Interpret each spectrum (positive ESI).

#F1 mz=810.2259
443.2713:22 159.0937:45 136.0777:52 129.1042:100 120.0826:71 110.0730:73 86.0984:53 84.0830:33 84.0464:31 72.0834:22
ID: No confident formula. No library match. Retention time: 4.7 min.

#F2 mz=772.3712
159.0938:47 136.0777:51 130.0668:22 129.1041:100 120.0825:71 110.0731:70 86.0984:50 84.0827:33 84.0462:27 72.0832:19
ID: No confident formula. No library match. Retention time: 4.7 min.

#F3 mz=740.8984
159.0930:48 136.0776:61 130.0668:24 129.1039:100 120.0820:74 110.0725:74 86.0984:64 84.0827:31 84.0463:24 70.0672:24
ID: No confident formula. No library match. Retention time: 4.7 min.

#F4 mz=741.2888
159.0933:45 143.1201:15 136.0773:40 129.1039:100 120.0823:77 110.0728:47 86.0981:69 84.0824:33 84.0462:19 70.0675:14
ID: No confident formula. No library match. Retention time: 4.8 min.

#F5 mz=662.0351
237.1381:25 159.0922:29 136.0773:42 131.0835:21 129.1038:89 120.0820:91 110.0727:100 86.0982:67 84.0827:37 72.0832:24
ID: No confident formula. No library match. Retention time: 4.9 min.

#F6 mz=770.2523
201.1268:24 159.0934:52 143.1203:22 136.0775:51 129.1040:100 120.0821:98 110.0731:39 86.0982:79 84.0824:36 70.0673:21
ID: No confident formula. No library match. Retention time: 4.9 min.

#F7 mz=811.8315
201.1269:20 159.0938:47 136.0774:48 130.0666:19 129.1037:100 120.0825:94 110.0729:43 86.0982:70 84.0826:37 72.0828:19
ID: No confident formula. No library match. Retention time: 4.9 min.

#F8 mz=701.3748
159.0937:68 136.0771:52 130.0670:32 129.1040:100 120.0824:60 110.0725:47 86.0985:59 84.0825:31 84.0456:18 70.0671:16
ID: No confident formula. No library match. Retention time: 4.9 min.

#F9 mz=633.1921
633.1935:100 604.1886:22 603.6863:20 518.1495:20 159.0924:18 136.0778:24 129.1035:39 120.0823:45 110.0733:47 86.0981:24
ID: No confident formula. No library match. Retention time: 5.0 min.

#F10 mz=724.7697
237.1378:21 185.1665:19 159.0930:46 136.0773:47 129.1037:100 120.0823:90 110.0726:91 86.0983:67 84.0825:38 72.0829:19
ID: No confident formula. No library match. Retention time: 5.1 min.

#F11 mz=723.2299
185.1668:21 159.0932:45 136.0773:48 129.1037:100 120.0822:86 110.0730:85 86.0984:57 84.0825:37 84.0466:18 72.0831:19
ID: No confident formula. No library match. Retention time: 5.1 min.

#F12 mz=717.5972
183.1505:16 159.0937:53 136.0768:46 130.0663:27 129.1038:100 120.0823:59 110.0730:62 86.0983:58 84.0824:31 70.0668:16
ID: No confident formula. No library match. Retention time: 5.1 min.

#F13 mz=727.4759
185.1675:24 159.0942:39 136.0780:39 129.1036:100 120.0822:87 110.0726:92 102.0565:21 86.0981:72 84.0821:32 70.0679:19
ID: No confident formula. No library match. Retention time: 5.1 min.

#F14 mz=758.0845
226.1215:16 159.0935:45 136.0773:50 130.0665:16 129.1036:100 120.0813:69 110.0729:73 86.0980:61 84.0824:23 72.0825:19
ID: No confident formula. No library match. Retention time: 5.1 min.

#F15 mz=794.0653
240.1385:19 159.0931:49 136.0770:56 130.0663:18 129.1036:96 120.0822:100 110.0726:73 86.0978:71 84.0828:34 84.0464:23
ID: No confident formula. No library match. Retention time: 5.2 min.

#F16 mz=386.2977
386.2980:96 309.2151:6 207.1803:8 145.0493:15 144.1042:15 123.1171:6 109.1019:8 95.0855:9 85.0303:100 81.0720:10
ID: By mass alone: 123.1171 C9H15+, 95.0855 C7H11+. No confident formula. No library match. Retention time: 5.2 min.

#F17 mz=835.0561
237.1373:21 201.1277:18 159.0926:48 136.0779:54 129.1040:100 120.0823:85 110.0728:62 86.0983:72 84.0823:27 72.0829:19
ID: No confident formula. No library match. Retention time: 5.2 min.

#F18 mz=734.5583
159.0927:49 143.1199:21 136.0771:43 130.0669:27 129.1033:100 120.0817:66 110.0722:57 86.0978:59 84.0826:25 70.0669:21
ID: No confident formula. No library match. Retention time: 5.3 min.

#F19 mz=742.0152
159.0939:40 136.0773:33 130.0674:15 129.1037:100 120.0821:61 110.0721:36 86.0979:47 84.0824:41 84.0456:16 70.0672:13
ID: No confident formula. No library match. Retention time: 5.3 min.

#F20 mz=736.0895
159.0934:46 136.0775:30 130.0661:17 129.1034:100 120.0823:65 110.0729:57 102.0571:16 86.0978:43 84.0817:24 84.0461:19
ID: No confident formula. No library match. Retention time: 5.3 min.

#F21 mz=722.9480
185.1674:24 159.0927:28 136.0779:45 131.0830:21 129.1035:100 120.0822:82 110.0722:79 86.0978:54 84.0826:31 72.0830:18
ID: No confident formula. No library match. Retention time: 5.3 min.

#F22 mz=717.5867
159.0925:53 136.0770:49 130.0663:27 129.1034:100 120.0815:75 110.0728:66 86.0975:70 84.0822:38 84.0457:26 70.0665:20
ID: No confident formula. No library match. Retention time: 5.3 min.

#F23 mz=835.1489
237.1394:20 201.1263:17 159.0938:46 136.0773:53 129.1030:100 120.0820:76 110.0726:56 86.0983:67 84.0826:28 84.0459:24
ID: No confident formula. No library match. Retention time: 5.3 min.

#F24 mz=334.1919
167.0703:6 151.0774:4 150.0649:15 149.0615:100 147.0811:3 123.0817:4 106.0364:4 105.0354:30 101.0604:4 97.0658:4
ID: Tentative formulas, best first: C18H28N3OS+ (69% of fragment height). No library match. Retention time: 5.3 min.

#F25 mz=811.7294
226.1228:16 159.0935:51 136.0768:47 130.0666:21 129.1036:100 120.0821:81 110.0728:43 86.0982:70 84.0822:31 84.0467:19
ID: No confident formula. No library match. Retention time: 5.3 min.

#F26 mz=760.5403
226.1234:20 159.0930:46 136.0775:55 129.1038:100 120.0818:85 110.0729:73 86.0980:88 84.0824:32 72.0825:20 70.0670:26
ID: No confident formula. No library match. Retention time: 5.3 min.

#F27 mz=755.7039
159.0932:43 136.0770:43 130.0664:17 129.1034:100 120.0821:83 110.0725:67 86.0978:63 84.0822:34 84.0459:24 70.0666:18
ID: No confident formula. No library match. Retention time: 5.4 min.

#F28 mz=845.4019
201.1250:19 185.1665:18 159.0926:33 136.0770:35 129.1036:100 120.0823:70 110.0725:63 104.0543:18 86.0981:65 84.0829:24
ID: No confident formula. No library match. Retention time: 5.4 min.

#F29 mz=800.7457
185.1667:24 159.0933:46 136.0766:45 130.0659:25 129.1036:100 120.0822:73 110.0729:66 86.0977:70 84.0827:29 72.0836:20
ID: No confident formula. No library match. Retention time: 5.4 min.

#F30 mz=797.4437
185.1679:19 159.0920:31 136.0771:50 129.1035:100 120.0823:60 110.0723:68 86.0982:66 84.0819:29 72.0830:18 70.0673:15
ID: No confident formula. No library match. Retention time: 5.4 min.

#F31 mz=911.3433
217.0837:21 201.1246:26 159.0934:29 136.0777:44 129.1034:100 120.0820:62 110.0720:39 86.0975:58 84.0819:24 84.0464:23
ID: No confident formula. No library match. Retention time: 5.5 min.

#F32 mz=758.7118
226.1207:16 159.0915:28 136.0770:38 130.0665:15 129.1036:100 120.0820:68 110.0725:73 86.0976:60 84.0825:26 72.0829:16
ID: No confident formula. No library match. Retention time: 5.5 min.

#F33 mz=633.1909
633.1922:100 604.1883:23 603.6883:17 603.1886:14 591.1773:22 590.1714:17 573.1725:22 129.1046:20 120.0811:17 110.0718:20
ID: Losses from the precursor: C2H2O to 591.1773, C2H4O2 to 573.1725. No confident formula. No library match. Retention time: 5.5 min.

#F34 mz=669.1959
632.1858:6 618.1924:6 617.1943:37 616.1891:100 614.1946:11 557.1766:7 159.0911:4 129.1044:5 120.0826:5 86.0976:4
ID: Tentative formulas, best first: C33H32F3N4O6S+ (89% of fragment height). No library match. Retention time: 5.6 min.

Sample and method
Sample origin: Rattus sp.
Acquired on: maXis
Preparation in this study: C18 reversed-phase UHPLC with Bruker maXis Impact, positive polarity LC-MS/MS.
Extract: dilution 1X
Material: pelvic floor muscle
Dataset: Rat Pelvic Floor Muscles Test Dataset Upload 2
